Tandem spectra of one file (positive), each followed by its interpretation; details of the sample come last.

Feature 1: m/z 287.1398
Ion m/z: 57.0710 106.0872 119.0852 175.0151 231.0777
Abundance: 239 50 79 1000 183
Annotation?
Tentative composition C14H24O4P+. This ion alone may not settle the call. Confidence 0.80. Elutes at 14.2 min. Collision energy 30.
Peak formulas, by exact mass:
  57.0710 C4H9+
  119.0852 C9H11+ loss of C5H13O4P
  175.0151 C6H8O4P+ loss of C8H16

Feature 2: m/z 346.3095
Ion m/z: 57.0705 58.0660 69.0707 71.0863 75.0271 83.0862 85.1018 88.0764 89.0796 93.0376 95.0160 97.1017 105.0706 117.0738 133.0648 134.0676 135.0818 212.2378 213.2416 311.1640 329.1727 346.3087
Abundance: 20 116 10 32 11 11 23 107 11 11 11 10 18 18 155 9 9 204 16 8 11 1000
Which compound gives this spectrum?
By mass alone: 133.0648 C9H9O+, 105.0706 C8H9+, 88.0764 C4H10NO+, 85.1018 C6H13+, 83.0862 C6H11+, 57.0705 C4H9+. Elutes at 14.2 min. Collision energy 30.

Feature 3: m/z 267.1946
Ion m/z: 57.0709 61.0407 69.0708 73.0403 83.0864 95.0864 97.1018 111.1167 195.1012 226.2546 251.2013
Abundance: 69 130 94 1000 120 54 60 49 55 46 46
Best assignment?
The ion is C16H27O3+. This scan alone may not settle the call. Some main peaks are unassigned, so the spectrum may be mixed. Elutes at 14.3 min. Collision energy 30.

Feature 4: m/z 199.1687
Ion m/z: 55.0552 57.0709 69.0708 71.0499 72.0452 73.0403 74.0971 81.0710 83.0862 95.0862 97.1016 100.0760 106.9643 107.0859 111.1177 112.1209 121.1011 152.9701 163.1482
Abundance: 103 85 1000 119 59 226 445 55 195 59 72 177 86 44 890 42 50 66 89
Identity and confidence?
Likely formula C12H22O2 ([M+H]+, ion C12H23O2+). Confidence 0.87. Elutes at 14.2 min. Collision energy 30.
Peak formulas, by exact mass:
  55.0552 C4H7+ loss of C8H16O2
  57.0709 C4H9+ loss of C8H14O2
  69.0708 C5H9+ loss of C7H14O2
  71.0499 C4H7O+ loss of C8H16O
  81.0710 C6H9+ loss of C6H14O2
  83.0862 C6H11+ loss of C6H12O2
  95.0862 C7H11+ loss of C5H12O2
  97.1016 C7H13+ loss of C5H10O2
  107.0859 C8H11+ loss of C4H12O2
  111.1177 C8H15+ loss of C4H8O2
  121.1011 C9H13+ loss of C3H10O2
  163.1482 C12H19+ loss of 2 H2O

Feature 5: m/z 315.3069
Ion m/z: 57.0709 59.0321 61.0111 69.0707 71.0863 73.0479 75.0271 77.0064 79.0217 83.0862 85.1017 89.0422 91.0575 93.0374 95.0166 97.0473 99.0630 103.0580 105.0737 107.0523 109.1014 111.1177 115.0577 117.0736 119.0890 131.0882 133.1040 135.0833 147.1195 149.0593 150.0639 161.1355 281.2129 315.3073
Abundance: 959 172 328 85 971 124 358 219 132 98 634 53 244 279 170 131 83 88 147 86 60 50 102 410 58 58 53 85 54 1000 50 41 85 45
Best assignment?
By mass alone: 109.1014 C8H13+, 85.1017 C6H13+, 83.0862 C6H11+, 71.0863 C5H11+. Elutes at 14.2 min. Collision energy 30.

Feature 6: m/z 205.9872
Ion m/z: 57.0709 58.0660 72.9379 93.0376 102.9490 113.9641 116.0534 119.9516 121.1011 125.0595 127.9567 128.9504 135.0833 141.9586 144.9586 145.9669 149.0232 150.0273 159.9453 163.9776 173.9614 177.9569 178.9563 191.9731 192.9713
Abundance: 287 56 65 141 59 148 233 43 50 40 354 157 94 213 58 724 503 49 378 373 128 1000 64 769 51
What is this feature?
Likely inorganic or metal-containing ion. Confidence 0.80. Elutes at 14.2 min. Collision energy 30.

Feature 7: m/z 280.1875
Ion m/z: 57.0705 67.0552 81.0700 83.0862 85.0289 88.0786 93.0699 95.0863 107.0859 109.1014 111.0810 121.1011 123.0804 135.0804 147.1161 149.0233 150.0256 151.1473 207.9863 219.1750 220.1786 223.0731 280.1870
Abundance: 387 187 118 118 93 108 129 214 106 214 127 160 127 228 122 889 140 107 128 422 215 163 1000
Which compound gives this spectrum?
Losses from the precursor: C5H7NO3 to 151.1473. By mass alone: 111.0810 C7H11O+, 109.1014 C8H13+, 95.0863 C7H11+, 85.0289 C4H5O2+, 83.0862 C6H11+, 81.0700 C6H9+, 57.0705 C4H9+. Elutes at 14.2 min. Collision energy 30.

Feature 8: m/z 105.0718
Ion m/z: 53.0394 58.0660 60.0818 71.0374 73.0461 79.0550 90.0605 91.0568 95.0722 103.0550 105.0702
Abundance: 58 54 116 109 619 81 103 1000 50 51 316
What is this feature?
Losses from the precursor: CH4O to 73.0461. By mass alone: 103.0550 C8H7+, 79.0550 C6H7+. Elutes at 14.2 min. Collision energy 30.

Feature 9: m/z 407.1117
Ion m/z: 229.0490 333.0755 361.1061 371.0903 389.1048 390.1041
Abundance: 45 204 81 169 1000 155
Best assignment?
Likely formula C23H18O7 ([M+H]+, ion C23H19O7+). Elutes at 14.2 min. Collision energy 30.

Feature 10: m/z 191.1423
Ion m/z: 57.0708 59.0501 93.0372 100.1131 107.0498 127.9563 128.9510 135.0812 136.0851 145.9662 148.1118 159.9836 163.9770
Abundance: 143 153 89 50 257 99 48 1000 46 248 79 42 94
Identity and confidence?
Likely formula C13H18O ([M+H]+, ion C13H19O+). Confidence 0.77. Elutes at 14.2 min. Collision energy 30.
Peak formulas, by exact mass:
  57.0708 C4H9+ loss of C9H10O
  59.0501 C3H7O+ loss of C10H12
  107.0498 C7H7O+ loss of C6H12
  135.0812 C9H11O+ loss of C4H8

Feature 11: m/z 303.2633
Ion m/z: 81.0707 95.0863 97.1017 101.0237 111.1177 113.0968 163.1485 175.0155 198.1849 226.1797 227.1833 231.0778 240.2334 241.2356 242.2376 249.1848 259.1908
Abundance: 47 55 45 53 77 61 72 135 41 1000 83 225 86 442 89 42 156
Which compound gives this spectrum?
By mass alone: 113.0968 C7H13O+, 111.1177 C8H15+, 101.0237 C4H5O3+, 95.0863 C7H11+. Elutes at 14.2 min. Collision energy 30.

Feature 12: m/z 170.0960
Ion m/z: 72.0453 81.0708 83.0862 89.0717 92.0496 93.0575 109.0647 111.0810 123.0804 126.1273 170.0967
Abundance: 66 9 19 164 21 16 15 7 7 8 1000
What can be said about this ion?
The ion is C12H12N+. Elutes at 14.3 min. Collision energy 30.

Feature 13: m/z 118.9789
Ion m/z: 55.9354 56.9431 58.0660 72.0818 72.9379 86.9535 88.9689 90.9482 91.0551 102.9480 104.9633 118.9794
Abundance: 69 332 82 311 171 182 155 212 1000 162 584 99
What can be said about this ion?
Likely inorganic or metal-containing ion. Confidence 0.80. Elutes at 14.3 min. Collision energy 30.

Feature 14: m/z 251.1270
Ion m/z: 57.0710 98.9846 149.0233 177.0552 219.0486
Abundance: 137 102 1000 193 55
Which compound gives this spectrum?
Likely formula C14H18O4 ([M+H]+, ion C14H19O4+). Class: Benzene and substituted derivatives. Confidence 0.99. Elutes at 14.2 min. Collision energy 30.
Ranked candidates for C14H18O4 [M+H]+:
  0.07 2-O-butyl 1-O-ethyl benzene-1,2-dicarboxylate, CCCCOC(=O)c1ccccc1C(=O)OCC
  0.04 1-O-ethyl 2-O-(2-methylpropyl) benzene-1,2-dicarboxylate, CCOC(=O)c1ccccc1C(=O)OCC(C)C
  0.89 other
Peak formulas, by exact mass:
  57.0710 C4H9+ loss of C10H10O4
  149.0233 C8H5O3+ loss of C6H14O
  177.0552 C10H9O3+ loss of C4H10O

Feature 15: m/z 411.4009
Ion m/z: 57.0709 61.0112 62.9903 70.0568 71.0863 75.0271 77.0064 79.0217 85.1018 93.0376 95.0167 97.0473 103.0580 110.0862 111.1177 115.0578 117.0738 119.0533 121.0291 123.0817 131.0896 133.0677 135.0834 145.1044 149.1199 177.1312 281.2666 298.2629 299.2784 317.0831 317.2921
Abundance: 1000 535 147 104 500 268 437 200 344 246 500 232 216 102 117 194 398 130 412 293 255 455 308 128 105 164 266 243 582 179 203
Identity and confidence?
By mass alone: 111.1177 C8H15+, 85.1018 C6H13+. Elutes at 14.3 min. Collision energy 30.

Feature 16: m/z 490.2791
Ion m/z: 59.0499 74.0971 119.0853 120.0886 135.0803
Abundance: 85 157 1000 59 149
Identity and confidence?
Tentative composition C27H40NO7+. Confidence 0.51. Elutes at 14.2 min. Collision energy 30.
Peak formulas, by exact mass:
  59.0499 C3H7O+
  119.0853 C9H11+
  135.0803 C9H11O+

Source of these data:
Source: Homo sapiens
Acquired on: Agilent 6545 QTOF
Preparation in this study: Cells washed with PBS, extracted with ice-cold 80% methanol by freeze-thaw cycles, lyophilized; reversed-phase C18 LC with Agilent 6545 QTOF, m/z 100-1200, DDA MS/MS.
Strain: MDA-MB-231
Extract: 80% methanol
Genotype: control (empty vector)
Material: breast cancer cells
Sample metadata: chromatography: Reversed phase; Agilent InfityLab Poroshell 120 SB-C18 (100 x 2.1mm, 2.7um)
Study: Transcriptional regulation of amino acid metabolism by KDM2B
